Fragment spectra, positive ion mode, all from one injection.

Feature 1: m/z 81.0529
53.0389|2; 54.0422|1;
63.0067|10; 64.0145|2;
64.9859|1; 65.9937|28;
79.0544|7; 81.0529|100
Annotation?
Tentative composition C5H6N+. What was isolated is the M+1 isotope of that ion. Retention time: 8.4 min.

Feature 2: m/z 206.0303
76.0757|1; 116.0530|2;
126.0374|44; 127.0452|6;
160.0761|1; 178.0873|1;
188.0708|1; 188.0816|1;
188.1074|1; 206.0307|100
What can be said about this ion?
Peaks explained: 126.0374 C6H8NS+, 116.0530 C5H10NS+. Ion C7H12NO2S2+, likely [M+H]+ of C7H11NO2S2; structure open. Class: Azoles. Confidence 0.77. Retention time: 8.4 min.

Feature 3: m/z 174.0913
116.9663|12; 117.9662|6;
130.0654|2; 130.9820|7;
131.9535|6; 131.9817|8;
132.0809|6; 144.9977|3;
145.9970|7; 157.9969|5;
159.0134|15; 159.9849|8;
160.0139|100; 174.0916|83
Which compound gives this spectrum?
Tentative composition C11H12NO+. This ion alone may not settle the call. Retention time: 8.4 min.

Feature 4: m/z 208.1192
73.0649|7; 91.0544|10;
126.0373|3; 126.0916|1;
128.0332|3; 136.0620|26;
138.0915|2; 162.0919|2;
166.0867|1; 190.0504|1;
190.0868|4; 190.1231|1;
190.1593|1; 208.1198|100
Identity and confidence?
Peaks explained: 136.0620 C5H6N5+, 126.0916 C7H12NO+, 73.0649 C4H9O+. Tentative composition C9H14N5O+. Confidence 0.51. Retention time: 8.4 min.

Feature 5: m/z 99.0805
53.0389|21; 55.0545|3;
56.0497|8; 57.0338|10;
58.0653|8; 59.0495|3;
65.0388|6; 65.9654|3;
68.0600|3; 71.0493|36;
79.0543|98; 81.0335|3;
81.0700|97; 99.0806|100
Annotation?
Mass differences fit H2O to 81.0700, C2H4 to 71.0493, C2H6O to 53.0389. Assigned ions: 81.0700 C6H9+, 71.0493 C4H7O+, 53.0389 C4H5+. Ion C6H11O+, likely [M+H]+ of C6H10O; structure open. Confidence 0.75. Retention time: 8.4 min.
Candidates for C6H10O [M+H]+, with the chance of each: Cyclohexanone, O=C1CCCCC1 (0.12); 3-methylcyclopentanone, CC1CCC(=O)C1 (0.08); 4-hexen-3-one, CC=CC(=O)CC (0.07); something else (0.73)

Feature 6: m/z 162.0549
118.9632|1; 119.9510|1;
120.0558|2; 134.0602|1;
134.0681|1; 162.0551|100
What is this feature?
Mass differences fit CO to 134.0602. Ion C9H8NO2+, likely [M+H]+ of C9H7NO2; structure open. Retention time: 8.4 min.

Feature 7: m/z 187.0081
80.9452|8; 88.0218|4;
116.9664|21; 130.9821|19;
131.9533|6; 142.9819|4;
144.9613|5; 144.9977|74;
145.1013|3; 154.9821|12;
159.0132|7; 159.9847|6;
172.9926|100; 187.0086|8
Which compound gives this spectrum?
Mass differences fit CH4O to 154.9821, C2H2O to 144.9977. No formula scored well. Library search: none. Retention time: 8.4 min.

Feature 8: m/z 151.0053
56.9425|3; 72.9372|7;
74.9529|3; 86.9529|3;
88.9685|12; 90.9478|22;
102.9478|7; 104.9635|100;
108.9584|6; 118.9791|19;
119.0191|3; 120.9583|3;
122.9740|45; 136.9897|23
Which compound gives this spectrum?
Likely inorganic or metal-containing ion. Confidence 0.80. Retention time: 8.4 min.

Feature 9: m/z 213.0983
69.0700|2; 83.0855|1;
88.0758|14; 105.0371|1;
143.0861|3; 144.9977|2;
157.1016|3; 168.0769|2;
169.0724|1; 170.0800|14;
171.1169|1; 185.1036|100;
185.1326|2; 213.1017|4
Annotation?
Mass differences fit CO to 185.1036. Peaks explained: 185.1036 C7H13N4O2+, 88.0758 C4H10NO+. [M+H]+ of C8H12N4O3; best candidate, uncertain: CN(C=O)c1c(N)n(C)c(=O)n(C)c1=O. Class: Diazines. Confidence 0.66. Retention time: 8.5 min.
Candidates for C8H12N4O3 [M+H]+, with the chance of each: CN(C=O)c1c(N)n(C)c(=O)n(C)c1=O (0.66); something else (0.34)

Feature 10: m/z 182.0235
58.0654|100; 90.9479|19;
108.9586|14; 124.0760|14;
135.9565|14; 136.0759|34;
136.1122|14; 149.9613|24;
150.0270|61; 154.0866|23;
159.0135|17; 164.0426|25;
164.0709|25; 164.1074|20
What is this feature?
Likely iron adduct ion: FeC4H14O4+. This scan alone may not settle the call. Confidence 0.87. Retention time: 8.5 min.

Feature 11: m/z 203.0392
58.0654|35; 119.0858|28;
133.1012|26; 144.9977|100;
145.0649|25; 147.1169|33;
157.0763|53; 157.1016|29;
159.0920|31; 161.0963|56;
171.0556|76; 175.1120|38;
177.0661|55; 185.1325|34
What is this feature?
No formula scored well. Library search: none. Retention time: 8.5 min.

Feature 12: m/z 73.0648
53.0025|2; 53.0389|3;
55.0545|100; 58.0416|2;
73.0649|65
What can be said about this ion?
Mass differences fit H2O to 55.0545. Ion C4H9O+, likely [M+H]+ of C4H8O; structure open. Class: Organooxygen compounds. Confidence 0.95. Retention time: 8.4 min.
Candidates for C4H8O [M+H]+, with the chance of each: Butanone, CCC(C)=O (0.47); 2-methylpropanal, CC(C)C=O (0.11); something else (0.42)

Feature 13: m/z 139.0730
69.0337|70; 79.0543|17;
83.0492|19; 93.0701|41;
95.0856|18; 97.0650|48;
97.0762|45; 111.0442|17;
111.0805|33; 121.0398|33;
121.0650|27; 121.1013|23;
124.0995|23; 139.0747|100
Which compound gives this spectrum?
Main product ions: 111.0805 C7H11O+, 97.0650 C6H9O+, 93.0701 C7H9+, 69.0337 C4H5O+. Ion C8H11O2+, likely [M+H]+ of C8H10O2; structure open. Confidence 0.82. Retention time: 8.5 min.

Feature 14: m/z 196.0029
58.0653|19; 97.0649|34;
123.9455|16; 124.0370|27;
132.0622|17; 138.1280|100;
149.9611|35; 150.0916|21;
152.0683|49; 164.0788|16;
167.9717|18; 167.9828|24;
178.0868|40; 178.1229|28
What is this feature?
Likely iron adduct ion: FeC4H12O5+. This scan alone may not settle the call. Confidence 0.95. Retention time: 8.4 min.

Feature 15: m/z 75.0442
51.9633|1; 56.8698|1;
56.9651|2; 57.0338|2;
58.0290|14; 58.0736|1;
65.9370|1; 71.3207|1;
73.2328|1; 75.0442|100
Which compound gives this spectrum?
Mass differences fit H2O to 57.0338. Ion C3H7O2+, likely [M+H]+ of C3H6O2; structure open. Retention time: 8.4 min.

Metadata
Acquired on: Q Exactive HF
Study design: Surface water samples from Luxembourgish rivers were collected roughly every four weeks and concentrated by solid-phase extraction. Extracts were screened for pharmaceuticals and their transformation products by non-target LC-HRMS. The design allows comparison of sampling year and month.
Material: river surface water
Setting: river, Luxembourg monitoring
Method: LC-HRMS Q Exactive HF, positive mode
Extract: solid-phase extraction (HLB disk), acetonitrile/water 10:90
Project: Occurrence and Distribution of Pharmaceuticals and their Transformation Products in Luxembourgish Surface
